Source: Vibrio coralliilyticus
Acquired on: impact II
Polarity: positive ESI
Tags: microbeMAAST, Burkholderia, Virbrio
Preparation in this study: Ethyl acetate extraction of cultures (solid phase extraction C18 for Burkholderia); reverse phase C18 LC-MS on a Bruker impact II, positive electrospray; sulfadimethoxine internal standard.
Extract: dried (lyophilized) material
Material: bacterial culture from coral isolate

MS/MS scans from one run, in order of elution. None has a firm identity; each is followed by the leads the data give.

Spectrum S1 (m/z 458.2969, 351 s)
70.065: 20 (C4H8N+)
72.080: 26 (C4H10N+)
86.096: 100 (C5H12N+)
104.053: 12
116.071: 14 (C5H10NO2+)
120.080: 46 (C8H10N+)
129.102: 8 (C6H13N2O+)
141.102: 8 (C7H13N2O+)
166.086: 19 (C9H12NO2+)
183.149: 6 (C10H19N2O+)
185.165: 26 (C10H21N2O+)
186.123: 6 (C8H16N3O2+)
187.107: 11 (C8H15N2O3+)
199.180: 6 (C11H23N2O+)
212.093: 8
213.160: 21 (C11H21N2O2+)
229.118: 13 (C10H17N2O4+)
229.154: 22 (C11H21N2O3+)
242.150: 13 (C11H20N3O3+)
245.186: 6 (C12H25N2O3+)
246.145: 33 (C10H20N3O4+)
247.115: 8
253.118: 12 (C12H17N2O4+)
292.129: 10
327.203: 13 (C15H27N4O4+)
328.187: 8 (C15H26N3O5+)
342.191: 8
458.298: 16 (C21H40N5O6+ precursor)
C21H40N5O6+; most likely C21H39N5O6 as [M+H]+. No structure assigned.

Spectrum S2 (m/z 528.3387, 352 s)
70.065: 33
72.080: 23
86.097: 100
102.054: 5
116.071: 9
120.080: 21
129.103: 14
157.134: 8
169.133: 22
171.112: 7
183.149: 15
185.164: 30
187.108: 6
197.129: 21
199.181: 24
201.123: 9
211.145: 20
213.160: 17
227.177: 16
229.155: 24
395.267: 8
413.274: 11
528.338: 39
Small ions: 116.071 C5H10NO2+, 102.054 C4H8NO2+, 86.097 C5H12N+, 72.080 C4H10N+, 70.065 C4H8N+.

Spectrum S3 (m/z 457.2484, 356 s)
70.064: 47 (C4H8N+)
72.080: 24 (C4H10N+)
84.044: 6 (C4H6NO+)
84.080: 8 (C5H10N+)
86.096: 100 (C5H12N+)
87.099: 5
104.052: 45 (C4H10NS+)
110.071: 9 (C5H8N3+)
116.071: 21 (C5H10NO2+)
120.080: 11 (C8H10N+)
129.102: 8 (C6H13N2O+)
141.102: 5 (C7H13N2O+)
157.133: 6 (C8H17N2O+)
173.129: 5 (C8H17N2O2+)
181.096: 8 (C9H13N2O2+)
183.149: 29 (C10H19N2O+)
185.165: 11 (C10H21N2O+)
187.108: 6 (C8H15N2O3+)
201.105: 13 (C9H17N2OS+)
211.142: 6 (C11H19N2O2+)
213.160: 12 (C11H21N2O2+)
229.101: 9
229.155: 13 (C11H21N2O3+)
247.129: 6 (C10H19N2O5+)
328.185: 5
342.184: 20 (C16H28N3O3S+)
343.188: 5
457.247: 48 (C21H37N4O5S+ precursor)
C21H37N4O5S+; most likely C21H36N4O5S as [M+H]+. No structure assigned.

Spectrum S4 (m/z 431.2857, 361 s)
70.065: 7 (C4H8N+)
72.080: 9 (C4H10N+)
74.059: 3
84.045: 3
84.081: 6 (C5H10N+)
86.096: 100 (C5H12N+)
87.100: 6
101.070: 4
116.070: 3
120.080: 5 (C8H10N+)
129.102: 7 (C6H13N2O+)
136.076: 5 (C8H10NO+)
142.123: 5 (C8H16NO+)
143.118: 3
169.134: 3
173.128: 3
185.165: 3
187.144: 26 (C9H19N2O2+)
188.147: 4
197.129: 8 (C10H17N2O2+)
201.124: 3
213.160: 3
215.139: 9 (C10H19N2O3+)
217.155: 27 (C10H21N2O3+)
218.159: 3
219.133: 3
310.213: 12 (C16H28N3O3+)
431.288: 6 (C20H39N4O6+ precursor)
Ion formula probably C20H39N4O6+.

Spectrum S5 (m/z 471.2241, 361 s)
70.065: 16 (C4H8N+)
72.081: 17 (C4H10N+)
74.060: 15 (C3H8NO+)
84.044: 10 (C4H6NO+)
84.080: 9 (C5H10N+)
86.096: 100 (C5H12N+)
113.071: 9 (C5H9N2O+)
116.070: 12 (C5H10NO2+)
120.081: 95 (C8H10N+)
121.084: 9
129.102: 15 (C6H13N2O+)
131.082: 7 (C5H11N2O2+)
166.087: 18 (C9H12NO2+)
177.103: 9 (C10H13N2O+)
185.165: 24 (C10H21N2O+)
197.130: 6 (C10H17N2O2+)
201.123: 6 (C9H17N2O3+)
205.096: 10 (C11H13N2O2+)
213.160: 20 (C11H21N2O2+)
215.139: 10 (C10H19N2O3+)
229.154: 8 (C11H21N2O3+)
243.135: 14 (C11H19N2O4+)
249.123: 15 (C13H17N2O3+)
261.146: 23 (C11H21N2O5+)
267.136: 24
306.145: 29 (C15H20N3O4+)
453.213: 19 (C24H29N4O5+ loss of H2O)
471.224: 17 (C24H31N4O6+ precursor)
C24H31N4O6+; most likely C24H30N4O6 as [M+H]+. No structure assigned.
Possible structures for C24H30N4O6 [M+H]+ (probability): CC(O)C(NC(=O)CNC(=O)C(N)Cc1ccccc1)C(=O)NC(Cc1ccccc1)C(=O)O (in silico) 0.17; none of these 0.83

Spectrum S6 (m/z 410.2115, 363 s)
70.065: 15 (C4H8N+)
72.080: 13 (C4H10N+)
84.044: 7 (C4H6NO+)
84.081: 10 (C5H10N+)
86.096: 78 (C5H12N+)
102.054: 5 (C4H8NO2+)
103.054: 5 (C8H7+)
104.054: 5 (C4H10NS+)
110.072: 8 (C5H8N3+)
120.081: 100 (C8H10N+)
129.101: 11 (C6H13N2O+)
136.076: 27 (C8H10NO+)
185.165: 7 (C10H21N2O+)
233.165: 28 (C14H21N2O+)
261.161: 32 (C15H21N2O2+)
262.164: 7
297.127: 11 (C14H21N2O3S+)
C20H32N3O4S+; most likely C20H31N3O4S as [M+H]+. No structure assigned. Class: Polypeptides.
Possible structures for C20H31N3O4S [M+H]+ (probability): Leu-Phe-Met, CSCCC(NC(=O)C(Cc1ccccc1)NC(=O)C(N)CC(C)C)C(=O)O 0.06; Ile-Phe-Met, CCC(C)C(N)C(=O)NC(Cc1ccccc1)C(=O)NC(CCSC)C(=O)O 0.06; none of these 0.88

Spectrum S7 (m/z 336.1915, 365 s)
70.065: 7 (C4H8N+)
72.080: 3
84.045: 4
84.081: 8 (C5H10N+)
86.096: 100 (C5H12N+)
87.100: 5
103.054: 7 (C8H7+)
110.071: 3
120.081: 98 (C8H10N+)
121.085: 6
129.103: 8 (C6H13N2O+)
132.102: 6 (C6H14NO2+)
143.118: 76 (C7H15N2O+)
144.122: 5
166.086: 36 (C9H12NO2+)
167.090: 3
171.113: 33 (C8H15N2O2+)
189.124: 5 (C8H17N2O3+)
205.097: 6 (C11H13N2O2+)
336.192: 6 (C17H26N3O4+ precursor)
[M+H]+ of C17H25N3O4; a weak lead is Gly-Leu-Phe, CC(C)CC(NC(=O)CN)C(=O)NC(Cc1ccccc1)C(=O)O or something close to it.
Possible structures for C17H25N3O4 [M+H]+ (probability): Gly-Leu-Phe, CC(C)CC(NC(=O)CN)C(=O)NC(Cc1ccccc1)C(=O)O 0.29; Gly-Phe-Leu, CC(C)CC(NC(=O)C(Cc1ccccc1)NC(=O)CN)C(=O)O 0.05; Gly-Phe-Ile, CCC(C)C(NC(=O)C(Cc1ccccc1)NC(=O)CN)C(=O)O 0.05; Gly-Ile-Phe, CCC(C)C(NC(=O)CN)C(=O)NC(Cc1ccccc1)C(=O)O 0.05; none of these 0.56

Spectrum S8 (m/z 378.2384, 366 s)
69.069: 2
70.065: 10 (C4H8N+)
72.080: 33 (C4H10N+)
84.045: 2
84.081: 3
86.096: 100 (C5H12N+)
87.100: 5
104.053: 5
110.072: 2
116.071: 1
120.081: 16 (C8H10N+)
121.083: 1
129.102: 3
136.075: 1
147.047: 2
164.074: 10
165.077: 1
166.086: 8 (C9H12NO2+)
185.165: 55 (C10H21N2O+)
186.168: 7
213.160: 60 (C11H21N2O2+)
214.164: 7
233.164: 1
263.141: 5
265.155: 3
279.171: 4 (C15H23N2O3+ loss of C5H9NO)
376.223: 3
378.238: 4 (C20H32N3O4+ precursor)
[M+H]+ of C20H31N3O4; a weak lead is Leu-Val-Phe, CC(C)CC(N)C(=O)NC(C(=O)NC(Cc1ccccc1)C(=O)O)C(C)C or something close to it.
Possible structures for C20H31N3O4 [M+H]+ (probability): Leu-Val-Phe, CC(C)CC(N)C(=O)NC(C(=O)NC(Cc1ccccc1)C(=O)O)C(C)C 0.18; Ile-Val-Phe, CCC(C)C(N)C(=O)NC(C(=O)NC(Cc1ccccc1)C(=O)O)C(C)C 0.09; Val-Ile-Phe, CCC(C)C(NC(=O)C(N)C(C)C)C(=O)NC(Cc1ccccc1)C(=O)O 0.03; none of these 0.70

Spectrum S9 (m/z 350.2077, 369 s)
70.065: 7 (C4H8N+)
72.081: 7 (C4H10N+)
84.044: 3
84.081: 11 (C5H10N+)
86.096: 32 (C5H12N+)
103.054: 4 (C8H7+)
110.071: 3
120.081: 100 (C8H10N+)
121.084: 8
129.102: 8 (C6H13N2O+)
132.101: 10 (C6H14NO2+)
157.133: 5 (C8H17N2O+)
180.102: 3
183.148: 2
185.129: 3
188.071: 5 (C11H10NO2+)
191.118: 13 (C11H15N2O+)
203.140: 7 (C9H19N2O3+)
219.113: 20 (C12H15N2O2+)
220.116: 3
350.210: 4 (C18H28N3O4+ precursor)
[M+H]+ of C18H27N3O4; a weak lead is Ala-Phe-Ile, CCC(C)C(NC(=O)C(Cc1ccccc1)NC(=O)C(C)N)C(=O)O or something close to it.
Possible structures for C18H27N3O4 [M+H]+ (probability): Ala-Phe-Leu, CC(C)CC(NC(=O)C(Cc1ccccc1)NC(=O)C(C)N)C(=O)O 0.16; Ala-Phe-Ile, CCC(C)C(NC(=O)C(Cc1ccccc1)NC(=O)C(C)N)C(=O)O 0.12; none of these 0.72

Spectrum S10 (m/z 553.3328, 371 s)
70.065: 30 (C4H8N+)
72.080: 4 (C4H10N+)
84.081: 4 (C5H10N+)
86.096: 24 (C5H12N+)
98.060: 3
110.071: 3
120.081: 12 (C8H10N+)
126.055: 5 (C6H8NO2+)
129.102: 5 (C6H13N2O+)
136.076: 3
155.117: 5 (C8H15N2O+)
183.114: 4
183.148: 6 (C10H19N2O+)
200.140: 20 (C9H18N3O2+)
229.155: 78 (C11H21N2O3+)
230.159: 6
247.111: 10 (C18H15O+)
326.208: 100 (C16H28N3O4+)
327.210: 13
553.333: 16 (C26H45N6O7+ precursor)
[M+H]+ of C26H44N6O7; a weak lead is CCC(C)C(NC(=O)C(N)CC(N)=O)C(=O)N1CCCC1C(=O)N1CCCC1C(=O)NC(CC(C)C)C(=O)O or something close to it. A better scan would help confirm this.
Possible structures for C26H44N6O7 [M+H]+ (probability): CCC(C)C(NC(=O)C(N)CC(N)=O)C(=O)N1CCCC1C(=O)N1CCCC1C(=O)NC(CC(C)C)C(=O)O 0.30; CCC(C)C(NC(=O)C1CCCN1C(=O)C1CCCN1C(=O)C(NC(=O)C(N)CC(N)=O)C(C)CC)C(=O)O (in silico) 0.09; none of these 0.61

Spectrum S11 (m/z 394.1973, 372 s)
70.064: 6 (C4H8N+)
72.081: 4
84.044: 3
84.081: 6 (C5H10N+)
86.096: 32 (C5H12N+)
88.038: 3
103.055: 4
110.071: 4 (C5H8N3+)
120.081: 100 (C8H10N+)
121.084: 7
129.102: 8 (C6H13N2O+)
132.102: 8 (C6H14NO2+)
166.087: 4
182.050: 3
199.179: 4
201.125: 8 (C9H17N2O3+)
235.107: 10 (C12H15N2O3+)
247.129: 12 (C10H19N2O5+)
263.102: 29 (C13H15N2O4+)
264.106: 3
394.196: 8 (C19H28N3O6+ precursor)
[M+H]+ of C19H27N3O6; a weak lead is Leu-Asp-Phe, CC(C)CC(N)C(=O)NC(CC(=O)O)C(=O)NC(Cc1ccccc1)C(=O)O or something close to it.

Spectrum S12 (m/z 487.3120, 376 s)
70.065: 12 (C4H8N+)
72.080: 21 (C4H10N+)
84.044: 7 (C4H6NO+)
84.081: 5 (C5H10N+)
86.096: 100 (C5H12N+)
87.099: 5
120.081: 8 (C8H10N+)
129.103: 10 (C6H13N2O+)
143.117: 19 (C7H15N2O+)
144.065: 12 (C6H10NO3+)
162.076: 22 (C6H12NO4+)
171.113: 9 (C8H15N2O2+)
185.165: 22 (C10H21N2O+)
187.144: 7 (C9H19N2O2+)
197.128: 6 (C10H17N2O2+)
199.181: 7 (C11H23N2O+)
213.160: 21 (C11H21N2O2+)
217.154: 4 (C10H21N2O3+)
227.177: 6 (C12H23N2O2+)
254.149: 5 (C12H20N3O3+)
272.161: 6 (C12H22N3O4+)
275.161: 40 (C12H23N2O5+)
276.163: 5
318.202: 4 (C14H28N3O5+)
326.245: 14
367.235: 5 (C18H31N4O4+)
385.248: 8
487.314: 25 (C23H43N4O7+ precursor)
Ion formula probably C23H43N4O7+. A better scan would help confirm this.

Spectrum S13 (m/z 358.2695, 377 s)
70.064: 3
72.080: 2
84.081: 2
86.096: 100 (C5H12N+)
87.099: 4
120.081: 5 (C8H10N+)
129.102: 2
132.102: 4 (C6H14NO2+)
185.165: 2
199.181: 42 (C11H23N2O+)
200.184: 5
227.176: 50 (C12H23N2O2+)
228.179: 5
245.186: 13 (C12H25N2O3+)
246.190: 2
358.272: 7 (C18H36N3O4+ precursor)
C18H36N3O4+; most likely C18H35N3O4 as [M+H]+. No structure assigned.
Possible structures for C18H35N3O4 [M+H]+ (probability): Leu-leu-leu, CC(C)CC(N)C(=O)NC(CC(C)C)C(=O)NC(CC(C)C)C(=O)O 0.15; Ile-Ile-Ile, CCC(C)C(N)C(=O)NC(C(=O)NC(C(=O)O)C(C)CC)C(C)CC 0.04; none of these 0.81

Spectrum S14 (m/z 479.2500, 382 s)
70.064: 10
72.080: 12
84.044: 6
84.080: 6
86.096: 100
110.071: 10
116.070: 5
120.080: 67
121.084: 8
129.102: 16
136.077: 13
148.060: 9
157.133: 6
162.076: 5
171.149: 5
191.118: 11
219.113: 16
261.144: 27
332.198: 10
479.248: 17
Small ions: 136.077 C8H10NO+, 120.080 C8H10N+, 86.096 C5H12N+, 84.080 C5H10N+, 84.044 C4H6NO+, 72.080 C4H10N+, 70.064 C4H8N+.

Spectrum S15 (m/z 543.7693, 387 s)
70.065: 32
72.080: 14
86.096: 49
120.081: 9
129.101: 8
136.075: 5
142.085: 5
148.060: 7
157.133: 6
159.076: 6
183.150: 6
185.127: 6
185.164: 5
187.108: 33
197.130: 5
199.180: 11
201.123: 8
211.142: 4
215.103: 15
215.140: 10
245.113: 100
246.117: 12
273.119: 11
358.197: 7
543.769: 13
Small ions: 120.081 C8H10N+, 86.096 C5H12N+, 72.080 C4H10N+, 70.065 C4H8N+.

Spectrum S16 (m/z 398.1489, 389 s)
86.096: 2
120.081: 2
134.046: 2
165.023: 2
182.049: 100
183.051: 8
184.045: 3
194.049: 2
205.054: 2
231.070: 6
248.097: 16
249.100: 2
266.107: 68 (C11H16N5OS+)
267.110: 9
268.105: 2
398.149: 37 (C16H24N5O5S+ precursor)
Tentatively 2-Methylthioribosyl-trans-zeatin, CSc1nc(NCC=C(C)CO)c2ncn(C3OC(CO)C(O)C3O)c2n1 (C16H23N5O5S, [M+H]+).
Possible structures for C16H23N5O5S [M+H]+ (probability): 2-Methylthioribosyl-trans-zeatin, CSc1nc(NCC=C(C)CO)c2ncn(C3OC(CO)C(O)C3O)c2n1 0.69; none of these 0.31

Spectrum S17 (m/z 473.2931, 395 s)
70.064: 25 (C4H8N+)
72.081: 16 (C4H10N+)
84.044: 8 (C4H6NO+)
84.080: 8 (C5H10N+)
86.096: 100 (C5H12N+)
87.099: 5
102.055: 6 (C4H8NO2+)
116.072: 6 (C5H10NO2+)
120.080: 16 (C8H10N+)
129.102: 9 (C6H13N2O+)
141.101: 6 (C7H13N2O+)
148.060: 14 (C5H10NO4+)
185.166: 11 (C10H21N2O+)
197.128: 6 (C10H17N2O2+)
199.181: 7 (C11H23N2O+)
201.123: 19 (C9H17N2O3+)
213.159: 13 (C11H21N2O2+)
228.134: 13 (C10H18N3O3+)
229.119: 9 (C10H17N2O4+)
245.186: 15 (C12H25N2O3+)
341.220: 9
342.202: 6 (C16H28N3O5+)
473.297: 14 (C22H41N4O7+ precursor)
C22H41N4O7+; most likely C22H40N4O7 as [M+H]+. No structure assigned. A better scan would help confirm this.

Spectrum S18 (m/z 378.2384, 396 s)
70.065: 15 (C4H8N+)
72.080: 22 (C4H10N+)
84.080: 6 (C5H10N+)
86.097: 23 (C5H12N+)
103.055: 4
110.071: 3
120.081: 100 (C8H10N+)
121.083: 8
129.102: 6 (C6H13N2O+)
132.102: 5 (C6H14NO2+)
213.160: 4
219.149: 32 (C13H19N2O+)
220.152: 5
229.155: 4 (C11H21N2O3+)
247.144: 29 (C14H19N2O2+)
[M+H]+ of C20H31N3O4; a weak lead is Phe-Leu-Val, CC(C)CC(NC(=O)C(N)Cc1ccccc1)C(=O)NC(C(=O)O)C(C)C or something close to it. Class: Polypeptides.

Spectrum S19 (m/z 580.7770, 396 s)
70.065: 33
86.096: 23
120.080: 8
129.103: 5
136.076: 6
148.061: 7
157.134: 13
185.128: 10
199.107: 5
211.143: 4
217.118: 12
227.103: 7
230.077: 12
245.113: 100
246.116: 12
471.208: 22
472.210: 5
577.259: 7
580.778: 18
Small ions: 86.096 C5H12N+, 70.065 C4H8N+.
